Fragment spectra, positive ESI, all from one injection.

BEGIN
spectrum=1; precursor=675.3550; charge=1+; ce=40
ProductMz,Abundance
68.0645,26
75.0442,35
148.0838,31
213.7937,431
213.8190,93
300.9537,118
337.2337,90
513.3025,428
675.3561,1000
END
Losses from the precursor: C6H10O5 to 513.3025. By mass alone: 75.0442 C3H7O2+. RT 8.4 min.

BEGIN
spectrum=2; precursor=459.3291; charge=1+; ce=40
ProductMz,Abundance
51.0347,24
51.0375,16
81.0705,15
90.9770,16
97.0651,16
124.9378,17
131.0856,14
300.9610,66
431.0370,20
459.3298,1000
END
By mass alone: 131.0856 C10H11+, 97.0651 C6H9O+, 81.0705 C6H9+. RT 8.6 min.

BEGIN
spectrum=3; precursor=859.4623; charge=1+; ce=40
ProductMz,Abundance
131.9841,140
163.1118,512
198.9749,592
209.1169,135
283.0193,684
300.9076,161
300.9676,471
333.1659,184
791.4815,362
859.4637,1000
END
By mass alone: 163.1118 C11H15O+. RT 8.6 min.

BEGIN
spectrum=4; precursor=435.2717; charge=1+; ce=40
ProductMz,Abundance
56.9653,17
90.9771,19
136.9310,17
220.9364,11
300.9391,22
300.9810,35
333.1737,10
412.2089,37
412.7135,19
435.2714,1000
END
Not annotated. RT 8.6 min.

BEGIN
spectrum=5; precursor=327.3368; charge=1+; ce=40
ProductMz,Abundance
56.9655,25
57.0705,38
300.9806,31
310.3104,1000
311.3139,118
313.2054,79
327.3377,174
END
C20H43N2O+; most likely C20H42N2O as [M+H]+. No structure assigned. Class: Fatty Acyls. RT 8.6 min.
Candidates for C20H42N2O [M+H]+, with the chance of each: palmitoylputrescine, CCCCCCCCCCCCCCCC(=O)NCCCCN 0.30; N-(2-aminoethyl)octadecanamide, CCCCCCCCCCCCCCCCCC(=O)NCCN 0.04; other 0.66

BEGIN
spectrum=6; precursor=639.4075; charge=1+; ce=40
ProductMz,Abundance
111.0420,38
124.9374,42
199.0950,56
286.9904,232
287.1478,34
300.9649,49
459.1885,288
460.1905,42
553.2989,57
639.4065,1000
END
C33H60NaO10+; most likely C33H60O10 as [M+Na]+. No structure assigned. The spectrum may be mixed. RT 8.6 min.

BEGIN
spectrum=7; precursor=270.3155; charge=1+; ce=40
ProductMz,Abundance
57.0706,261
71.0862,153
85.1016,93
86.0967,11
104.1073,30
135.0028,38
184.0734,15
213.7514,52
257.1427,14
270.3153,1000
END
Formula candidates: C18H40N+ (49% of fragment height). By mass alone: 85.1016 C6H13+, 71.0862 C5H11+, 57.0706 C4H9+. RT 8.6 min.

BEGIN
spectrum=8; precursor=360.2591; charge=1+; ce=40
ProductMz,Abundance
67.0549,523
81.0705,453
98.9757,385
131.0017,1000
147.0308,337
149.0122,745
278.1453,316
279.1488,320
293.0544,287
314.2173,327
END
Losses from the precursor: C2H6O to 314.2173. By mass alone: 81.0705 C6H9+, 67.0549 C5H7+. The spectrum may be mixed. RT 8.7 min.

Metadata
Organism or sample type: Triticum aestivum
Acquired on: Thermo Q Exactive HF-X Orbitrap
Strain: Zhoumai 22
Extract: 80% methanol
Material: grain
Method: positive polarity, C18
Sample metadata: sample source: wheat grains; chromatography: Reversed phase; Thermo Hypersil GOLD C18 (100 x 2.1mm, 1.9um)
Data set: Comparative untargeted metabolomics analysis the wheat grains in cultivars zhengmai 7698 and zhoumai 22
